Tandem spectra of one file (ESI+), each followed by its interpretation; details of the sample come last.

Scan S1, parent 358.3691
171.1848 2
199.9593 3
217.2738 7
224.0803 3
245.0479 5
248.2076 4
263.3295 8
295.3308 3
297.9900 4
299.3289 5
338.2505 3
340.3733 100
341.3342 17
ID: Best ion formula, uncertain: C22H48NO2+. Much of the strong signal is not assigned to this ion. tR 16.0 min.

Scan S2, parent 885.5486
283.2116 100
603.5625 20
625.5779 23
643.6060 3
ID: Best ion formula, uncertain: C45H83NaO13P+. This scan alone may not settle the call. Much of the strong signal is not assigned to this ion. tR 17.1 min.

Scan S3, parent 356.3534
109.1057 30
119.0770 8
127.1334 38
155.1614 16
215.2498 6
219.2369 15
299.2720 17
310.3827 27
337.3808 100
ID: Ion formula C22H46NO2+; adduct and structure open. Much of the strong signal is not assigned to this ion. tR 16.7 min.

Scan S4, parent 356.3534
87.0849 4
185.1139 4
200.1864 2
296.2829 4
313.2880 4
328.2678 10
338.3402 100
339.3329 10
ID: Ion formula C22H46NO2+; adduct and structure open. tR 16.3 min.

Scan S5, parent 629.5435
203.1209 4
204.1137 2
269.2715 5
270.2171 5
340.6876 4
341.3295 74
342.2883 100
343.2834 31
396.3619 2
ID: Best ion formula, uncertain: C41H71O4+. The selected precursor is its M+2 isotope peak. tR 17.3 min.

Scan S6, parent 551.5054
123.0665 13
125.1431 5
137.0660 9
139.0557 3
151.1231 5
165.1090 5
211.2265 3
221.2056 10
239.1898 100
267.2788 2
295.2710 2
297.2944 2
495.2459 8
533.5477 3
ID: Ion formula C35H67O4+; adduct and structure open. This scan alone may not settle the call. Much of the strong signal is not assigned to this ion. tR 16.6 min.

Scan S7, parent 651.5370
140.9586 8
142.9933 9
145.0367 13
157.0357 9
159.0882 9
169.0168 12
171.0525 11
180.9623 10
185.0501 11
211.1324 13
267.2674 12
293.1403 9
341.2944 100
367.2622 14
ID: Best ion formula, uncertain: C43H71O4+. This scan alone may not settle the call. Much of the strong signal is not assigned to this ion. tR 16.8 min.

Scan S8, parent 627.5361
91.0545 28 C7H7+
93.0702 20 C7H9+
95.0859 50 C7H11+
97.1015 18 C7H13+
105.0703 23 C8H9+
107.0859 13 C8H11+
109.1016 26 C8H13+
119.0859 32 C9H11+
121.1016 13 C9H13+
123.1173 14 C9H15+
133.1017 21 C10H13+
203.1802 23 C15H23+
341.3062 100 C21H41O3+
627.5370 34 C41H71O4+ (precursor)
ID: Best ion formula, uncertain: C41H71O4+. tR 17.1 min.

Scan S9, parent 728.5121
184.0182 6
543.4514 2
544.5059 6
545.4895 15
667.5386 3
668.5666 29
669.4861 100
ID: A weak lead: PC 30:1, C38H74NO8P, [M+Na]+. The selected precursor is its M+2 isotope peak. Estimated probability 0.63. tR 16.5 min.

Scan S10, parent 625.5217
91.0545 27 C7H7+
93.0701 28 C7H9+
95.0858 56 C7H11+
97.1015 18 C7H13+
105.0703 22 C8H9+
109.1015 31 C8H13+
117.0701 19 C9H9+
119.0860 27 C9H11+
131.0859 32 C10H11+
133.1016 16 C10H13+
145.1016 16 C11H13+
201.1645 18 C15H21+
341.3061 100 C21H41O3+
625.5211 52 C41H69O4+ (precursor)
ID: Best ion formula, uncertain: C41H69O4+. tR 15.9 min.

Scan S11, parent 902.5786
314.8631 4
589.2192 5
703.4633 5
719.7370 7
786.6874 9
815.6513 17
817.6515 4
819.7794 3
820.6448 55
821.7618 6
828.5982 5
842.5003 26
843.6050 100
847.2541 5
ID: Best ion formula, uncertain: C47H85NO13P+. This scan alone may not settle the call. tR 16.0 min.

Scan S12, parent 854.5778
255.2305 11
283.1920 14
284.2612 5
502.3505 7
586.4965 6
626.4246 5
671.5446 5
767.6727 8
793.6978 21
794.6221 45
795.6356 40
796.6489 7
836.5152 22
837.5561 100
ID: Best ion formula, uncertain: C43H85NO13P+. This scan alone may not settle the call. tR 17.1 min.

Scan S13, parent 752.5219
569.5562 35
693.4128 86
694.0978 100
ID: Ion formula C40H76NNaO8P+; adduct and structure open. This scan alone may not settle the call. Much of the strong signal is not assigned to this ion. tR 16.7 min.

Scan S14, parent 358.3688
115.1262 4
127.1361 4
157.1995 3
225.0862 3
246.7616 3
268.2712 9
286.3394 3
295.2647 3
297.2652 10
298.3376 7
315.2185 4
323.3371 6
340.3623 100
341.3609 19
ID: Best ion formula, uncertain: C22H48NO2+. This scan alone may not settle the call. tR 16.5 min.

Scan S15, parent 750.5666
184.0292 20 C8H9O3P+•
478.3969 12
496.4156 100 C26H59NO5P+
691.6022 2
732.5763 3
ID: Ion C40H81NO9P+, likely [M+H]+ of C40H80NO9P; structure open. Likely class: Glycerophospholipids. This scan alone may not settle the call. Estimated probability 0.78. tR 15.9 min.

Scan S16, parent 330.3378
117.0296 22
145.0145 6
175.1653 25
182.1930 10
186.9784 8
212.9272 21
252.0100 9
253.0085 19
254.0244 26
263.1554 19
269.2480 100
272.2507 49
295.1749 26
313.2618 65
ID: Best ion formula, uncertain: C20H44NO2+. Much of the strong signal is not assigned to this ion. tR 16.0 min.

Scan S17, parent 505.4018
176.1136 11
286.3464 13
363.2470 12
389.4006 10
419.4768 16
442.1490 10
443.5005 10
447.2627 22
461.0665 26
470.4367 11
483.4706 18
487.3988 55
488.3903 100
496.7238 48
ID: Best ion formula, uncertain: C30H53N2O4+. Much of the strong signal is not assigned to this ion. tR 16.4 min.

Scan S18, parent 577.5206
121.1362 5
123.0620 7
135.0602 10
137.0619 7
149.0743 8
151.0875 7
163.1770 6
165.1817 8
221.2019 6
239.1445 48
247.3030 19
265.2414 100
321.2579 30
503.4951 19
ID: Best ion formula, uncertain: C37H69O4+. This scan alone may not settle the call. Much of the strong signal is not assigned to this ion. tR 16.7 min.

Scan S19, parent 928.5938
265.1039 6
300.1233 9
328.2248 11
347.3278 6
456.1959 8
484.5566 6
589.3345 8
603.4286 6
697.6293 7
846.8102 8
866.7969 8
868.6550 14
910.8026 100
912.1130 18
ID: Best ion formula, uncertain: C49H87NO13P+. Much of the strong signal is not assigned to this ion. tR 16.8 min.

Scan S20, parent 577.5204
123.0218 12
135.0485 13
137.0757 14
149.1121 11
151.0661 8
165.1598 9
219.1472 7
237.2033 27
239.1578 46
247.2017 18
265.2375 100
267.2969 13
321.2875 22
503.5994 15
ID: Best ion formula, uncertain: C37H69O4+. This scan alone may not settle the call. Much of the strong signal is not assigned to this ion. tR 17.1 min.

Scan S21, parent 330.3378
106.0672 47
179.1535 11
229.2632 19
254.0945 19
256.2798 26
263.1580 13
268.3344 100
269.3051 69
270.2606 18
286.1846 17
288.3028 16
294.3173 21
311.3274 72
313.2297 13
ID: Best ion formula, uncertain: C20H44NO2+. Much of the strong signal is not assigned to this ion. tR 16.6 min.

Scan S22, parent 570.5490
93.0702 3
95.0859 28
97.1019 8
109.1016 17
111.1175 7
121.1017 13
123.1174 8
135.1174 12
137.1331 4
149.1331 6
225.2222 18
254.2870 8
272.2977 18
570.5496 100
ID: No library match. Formula: undetermined. Small ions: 149.1331 C11H17+, 137.1331 C10H17+, 135.1174 C10H15+, 123.1174 C9H15+, 121.1017 C9H13+, 111.1175 C8H15+, 109.1016 C8H13+, 97.1019 C7H13+, 95.0859 C7H11+, 93.0702 C7H9+. tR 16.1 min.

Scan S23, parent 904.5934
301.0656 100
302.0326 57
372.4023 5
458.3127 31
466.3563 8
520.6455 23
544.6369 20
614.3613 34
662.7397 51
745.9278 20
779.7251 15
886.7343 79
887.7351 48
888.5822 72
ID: Best ion formula, uncertain: C47H87NO13P+. Much of the strong signal is not assigned to this ion. tR 17.1 min.

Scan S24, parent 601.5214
93.0701 34 C7H9+
95.0858 52 C7H11+
97.1016 13 C7H13+
107.0859 25 C8H11+
109.1015 31 C8H13+
121.1015 30 C9H13+
123.1171 17 C9H15+
135.1173 19 C10H15+
205.1958 18 C15H25+
239.2379 14 C16H31O+
313.2747 100 C19H37O3+
341.3065 29 C21H41O3+
367.2849 11 C22H39O4+
601.5211 66 C39H69O4+ (precursor)
ID: Best ion formula, uncertain: C39H69O4+. tR 16.7 min.

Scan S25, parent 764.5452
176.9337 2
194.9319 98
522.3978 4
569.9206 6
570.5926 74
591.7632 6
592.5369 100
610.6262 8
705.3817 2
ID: Best ion formula, uncertain: C40H79NO10P+. tR 16.1 min.

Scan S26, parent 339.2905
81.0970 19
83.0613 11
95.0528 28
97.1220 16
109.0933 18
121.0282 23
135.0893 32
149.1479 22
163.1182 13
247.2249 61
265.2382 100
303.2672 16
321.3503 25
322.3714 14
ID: Best ion formula, uncertain: C21H39O3+. This scan alone may not settle the call. Much of the strong signal is not assigned to this ion. tR 16.0 min.

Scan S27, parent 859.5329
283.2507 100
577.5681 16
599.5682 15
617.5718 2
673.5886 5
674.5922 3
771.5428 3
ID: Best ion formula, uncertain: C43H81NaO13P+. This scan alone may not settle the call. tR 17.0 min.

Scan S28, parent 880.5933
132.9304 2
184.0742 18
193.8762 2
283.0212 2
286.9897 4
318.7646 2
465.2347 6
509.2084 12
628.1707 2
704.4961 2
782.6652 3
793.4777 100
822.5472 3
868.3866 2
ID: Best ion formula, uncertain: C45H87NO13P+. This scan alone may not settle the call. tR 17.0 min.

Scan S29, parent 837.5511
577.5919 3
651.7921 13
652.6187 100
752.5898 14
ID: Best ion formula, uncertain: C43H82O13P+. This ion alone may not settle the call. Much of the strong signal is not assigned to this ion. tR 16.9 min.

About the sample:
Source: Homo sapiens
Instrument: LTQ Orbitrap Velos
Treatment: viral protein orf7b plasmid
Strain: HEK293T
Time: 48 h
Material: cells
Study: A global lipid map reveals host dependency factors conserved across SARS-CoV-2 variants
